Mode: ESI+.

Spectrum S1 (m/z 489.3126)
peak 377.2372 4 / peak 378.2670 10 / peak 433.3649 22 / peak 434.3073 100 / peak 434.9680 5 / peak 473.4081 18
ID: Ion formula C29H46O4P+; adduct and structure open. A better scan would help confirm this. Much of the strong signal is not assigned to this ion. Eluted at 1978 s.

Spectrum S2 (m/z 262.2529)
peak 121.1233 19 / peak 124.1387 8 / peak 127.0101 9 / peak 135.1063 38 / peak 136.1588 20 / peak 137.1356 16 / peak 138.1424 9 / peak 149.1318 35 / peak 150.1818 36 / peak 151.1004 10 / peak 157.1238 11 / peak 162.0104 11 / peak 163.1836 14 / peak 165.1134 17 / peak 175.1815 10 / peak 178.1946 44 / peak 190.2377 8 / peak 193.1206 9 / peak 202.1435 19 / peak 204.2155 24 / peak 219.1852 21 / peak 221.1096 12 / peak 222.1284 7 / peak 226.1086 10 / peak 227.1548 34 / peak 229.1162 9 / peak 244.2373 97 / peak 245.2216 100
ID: Tentative composition C18H32N+. Much of the strong signal is not assigned to this ion. Eluted at 1979 s.

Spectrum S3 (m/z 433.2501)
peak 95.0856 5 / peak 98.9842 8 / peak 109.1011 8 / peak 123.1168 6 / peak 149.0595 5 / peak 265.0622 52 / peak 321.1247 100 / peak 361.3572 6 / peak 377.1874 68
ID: C25H38O4P+; most likely C25H37O4P as [M+H]+. No structure assigned. Estimated probability 0.83. Eluted at 1980 s.
Fragment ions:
95.0856 C7H11+
98.9842 H4O4P+
109.1011 C8H13+
123.1168 C9H15+
265.0622 C13H14O4P+
321.1247 C17H22O4P+
377.1874 C21H30O4P+ loss of C4H8

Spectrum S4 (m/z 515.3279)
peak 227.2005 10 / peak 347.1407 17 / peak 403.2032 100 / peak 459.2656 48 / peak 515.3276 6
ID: C31H48O4P+; most likely C31H47O4P as [M+H]+. No structure assigned. Estimated probability 0.85. Eluted at 1983 s.
Fragment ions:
347.1407 C19H24O4P+
403.2032 C23H32O4P+
459.2656 C27H40O4P+ loss of C4H8
515.3276 precursor

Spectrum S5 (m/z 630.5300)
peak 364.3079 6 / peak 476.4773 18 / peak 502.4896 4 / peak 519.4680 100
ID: Likely inorganic or metal-containing ion. A better scan would help confirm this. Estimated probability 0.78. Eluted at 1985 s.

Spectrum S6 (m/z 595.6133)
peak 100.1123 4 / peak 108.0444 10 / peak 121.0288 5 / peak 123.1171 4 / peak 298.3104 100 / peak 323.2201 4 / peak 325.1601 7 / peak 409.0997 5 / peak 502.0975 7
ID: Tentative composition C38H79N2O2+. Estimated probability 0.64. Eluted at 1991 s.
Fragment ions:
100.1123 C6H14N+
123.1171 C9H15+
298.3104 C19H40NO+

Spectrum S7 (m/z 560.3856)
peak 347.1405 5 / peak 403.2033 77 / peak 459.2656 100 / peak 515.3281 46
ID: Losses from the precursor: C2H7N to 515.3281. Candidate ion formulas, none certain: C33H55NO4P+, score 0.19. Eluted at 1991 s.

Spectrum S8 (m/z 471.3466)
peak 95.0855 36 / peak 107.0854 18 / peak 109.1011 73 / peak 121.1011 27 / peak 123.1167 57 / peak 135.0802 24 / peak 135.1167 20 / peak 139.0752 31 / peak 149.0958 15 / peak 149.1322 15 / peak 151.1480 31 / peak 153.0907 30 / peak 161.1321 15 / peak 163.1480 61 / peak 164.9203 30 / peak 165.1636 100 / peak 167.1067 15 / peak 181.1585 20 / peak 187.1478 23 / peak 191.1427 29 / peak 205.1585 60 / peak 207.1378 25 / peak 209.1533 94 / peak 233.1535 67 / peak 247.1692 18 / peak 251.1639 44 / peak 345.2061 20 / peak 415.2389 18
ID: C30H47O4+; most likely C30H46O4 as [M+H]+. No structure assigned. Estimated probability 0.81. Eluted at 1995 s.
Fragment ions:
95.0855 C7H11+
107.0854 C8H11+
109.1011 C8H13+
121.1011 C9H13+
123.1167 C9H15+
135.0802 C9H11O+
135.1167 C10H15+
139.0752 C8H11O2+
149.0958 C10H13O+
149.1322 C11H17+
151.1480 C11H19+
153.0907 C9H13O2+
161.1321 C12H17+
163.1480 C12H19+
165.1636 C12H21+
167.1067 C10H15O2+
181.1585 C12H21O+
187.1478 C14H19+
191.1427 C13H19O+
205.1585 C14H21O+
207.1378 C13H19O2+
209.1533 C13H21O2+
233.1535 C15H21O2+
247.1692 C16H23O2+
251.1639 C15H23O3+
345.2061 C21H29O4+

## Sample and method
Organism: Homo sapiens
MS platform: LTQ Orbitrap Velos
Preparation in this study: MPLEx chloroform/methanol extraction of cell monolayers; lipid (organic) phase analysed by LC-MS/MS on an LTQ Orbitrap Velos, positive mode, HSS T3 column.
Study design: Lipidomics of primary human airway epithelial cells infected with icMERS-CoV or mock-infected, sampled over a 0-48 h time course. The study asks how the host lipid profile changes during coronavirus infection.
Run details: material: primary human airway epithelial cells; method: lipidomics LC-MS/MS positive mode, HSS T3 column, LTQ Orbitrap Velos; time: 0 h; treatment: mock infection
Dataset: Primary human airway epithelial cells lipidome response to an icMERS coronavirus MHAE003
